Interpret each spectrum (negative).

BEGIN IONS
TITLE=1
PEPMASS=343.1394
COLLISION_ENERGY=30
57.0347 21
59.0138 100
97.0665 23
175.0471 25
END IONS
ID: Best ion formula, uncertain: C16H23O8-. Confidence 0.88. The spectrum may be mixed. tR 9.4 min.
Fragment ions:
m/z 97.0665 C6H9O-
m/z 59.0138 C2H3O2-
m/z 57.0347 C3H5O-

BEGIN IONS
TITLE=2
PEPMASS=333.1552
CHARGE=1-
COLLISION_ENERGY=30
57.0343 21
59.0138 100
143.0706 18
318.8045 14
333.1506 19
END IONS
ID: Best ion formula, uncertain: C15H25O8-. Confidence 0.85. tR 9.4 min.
Fragment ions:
m/z 143.0706 C7H11O3-
m/z 59.0138 C2H3O2-
m/z 57.0343 C3H5O-

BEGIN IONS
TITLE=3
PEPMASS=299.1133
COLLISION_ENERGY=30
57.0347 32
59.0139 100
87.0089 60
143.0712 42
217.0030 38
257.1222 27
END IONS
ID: Best ion formula, uncertain: C14H19O7-. Confidence 0.51. The spectrum may be mixed. tR 9.4 min.
Fragment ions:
m/z 143.0712 C7H11O3-
m/z 87.0089 C3H3O3-
m/z 59.0139 C2H3O2-
m/z 57.0347 C3H5O-

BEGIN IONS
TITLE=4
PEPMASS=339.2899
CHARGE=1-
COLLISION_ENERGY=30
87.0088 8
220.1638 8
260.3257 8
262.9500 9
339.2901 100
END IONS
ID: Best ion formula, uncertain: C21H39O3-. A better scan would help confirm this. tR 9.4 min.

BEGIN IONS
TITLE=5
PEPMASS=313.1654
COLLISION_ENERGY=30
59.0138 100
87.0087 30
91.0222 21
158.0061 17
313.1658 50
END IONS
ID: Best ion formula, uncertain: C16H25O6-. Confidence 0.83. The spectrum may be mixed. tR 9.4 min.
Fragment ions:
m/z 313.1658 C16H25O6- (precursor)
m/z 87.0087 C3H3O3-
m/z 59.0138 C2H3O2-

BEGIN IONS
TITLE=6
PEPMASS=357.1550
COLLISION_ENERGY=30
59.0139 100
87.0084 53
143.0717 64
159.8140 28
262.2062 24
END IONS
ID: Best ion formula, uncertain: C17H25O8-. Confidence 0.88. The spectrum may be mixed. tR 9.4 min.
Fragment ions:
m/z 143.0717 C7H11O3-
m/z 87.0084 C3H3O3-
m/z 59.0139 C2H3O2-

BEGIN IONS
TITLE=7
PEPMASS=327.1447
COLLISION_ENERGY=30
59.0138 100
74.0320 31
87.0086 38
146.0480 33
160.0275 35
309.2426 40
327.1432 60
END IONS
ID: Ion formula C16H23O7-; adduct and structure open. A better scan would help confirm this. The spectrum may be mixed. tR 9.4 min.

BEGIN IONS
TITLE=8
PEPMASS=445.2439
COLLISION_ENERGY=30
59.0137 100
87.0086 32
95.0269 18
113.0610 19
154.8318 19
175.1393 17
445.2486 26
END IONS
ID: Best ion formula, uncertain: C22H37O9-. Confidence 0.75. The spectrum may be mixed. tR 9.4 min.
Fragment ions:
m/z 445.2486 C22H37O9- (precursor)
m/z 113.0610 C6H9O2-
m/z 87.0086 C3H3O3-
m/z 59.0137 C2H3O2-

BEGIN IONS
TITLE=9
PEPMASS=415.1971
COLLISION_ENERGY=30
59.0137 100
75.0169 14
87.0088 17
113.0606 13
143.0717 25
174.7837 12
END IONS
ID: Best ion formula, uncertain: C20H31O9-. Confidence 0.71. The spectrum may be mixed. tR 9.4 min.
Fragment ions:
m/z 143.0717 C7H11O3-
m/z 113.0606 C6H9O2-
m/z 87.0088 C3H3O3-
m/z 59.0137 C2H3O2-

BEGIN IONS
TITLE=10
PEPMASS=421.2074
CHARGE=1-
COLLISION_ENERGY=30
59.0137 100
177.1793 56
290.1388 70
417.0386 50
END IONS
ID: Best ion formula, uncertain: C19H33O10-. tR 9.4 min.

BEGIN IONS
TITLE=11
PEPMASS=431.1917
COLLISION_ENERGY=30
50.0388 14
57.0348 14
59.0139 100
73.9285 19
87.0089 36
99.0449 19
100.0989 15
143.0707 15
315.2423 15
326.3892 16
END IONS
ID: Best ion formula, uncertain: C20H31O10-. Confidence 0.69. The spectrum may be mixed. tR 9.4 min.
Fragment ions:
m/z 143.0707 C7H11O3-
m/z 99.0449 C5H7O2-
m/z 87.0089 C3H3O3-
m/z 59.0139 C2H3O2-
m/z 57.0348 C3H5O-

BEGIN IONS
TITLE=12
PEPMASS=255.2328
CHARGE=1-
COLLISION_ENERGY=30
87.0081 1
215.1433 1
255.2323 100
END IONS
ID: Best ion formula, uncertain: C16H31O2-. A better scan would help confirm this. tR 9.5 min.

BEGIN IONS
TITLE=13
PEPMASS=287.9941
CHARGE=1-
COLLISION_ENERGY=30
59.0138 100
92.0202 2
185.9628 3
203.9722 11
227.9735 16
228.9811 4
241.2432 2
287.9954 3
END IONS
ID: Losses from the precursor: C2H4O2 to 227.9735. Formula candidates: C8H8N3O5P2- (71% of fragment height); C6H11NO8PS- (71% of fragment height). The first would be C8H9N3O5P2 as [M-H]-. Assuming C8H8N3O5P2-: assigned ions: 227.9735 C6H4N3O3P2-, 59.0138 C2H3O2-. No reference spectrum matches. tR 9.5 min.

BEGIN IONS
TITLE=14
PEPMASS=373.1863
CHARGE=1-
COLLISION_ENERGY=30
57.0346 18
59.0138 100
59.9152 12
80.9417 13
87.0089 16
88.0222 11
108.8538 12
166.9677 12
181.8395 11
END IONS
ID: Ion formula C18H29O8-; adduct and structure open. A better scan would help confirm this. Confidence 0.92. tR 9.5 min.
Fragment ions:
m/z 87.0089 C3H3O3-
m/z 59.0138 C2H3O2-
m/z 57.0346 C3H5O-

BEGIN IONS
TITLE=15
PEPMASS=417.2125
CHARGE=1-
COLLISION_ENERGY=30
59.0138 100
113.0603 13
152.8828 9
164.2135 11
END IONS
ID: Ion formula C20H33O9-; adduct and structure open. A better scan would help confirm this. Confidence 0.95. The spectrum may be mixed. tR 9.5 min.
Fragment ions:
m/z 113.0603 C6H9O2-
m/z 59.0138 C2H3O2-

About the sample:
Sample origin: Caenorhabditis elegans
Acquired on: Thermo Orbitrap ID-X Tribrid
Method: negative mode lipidomics, C18
Medium: NGM plates with OP50, 51 mM NaCl
Genotype: osm-8(dr170) mutant
Material: whole worms (day 1 adults)
Time: day 1 adult
Sample metadata: sample source: C.Elegans tissue
Title: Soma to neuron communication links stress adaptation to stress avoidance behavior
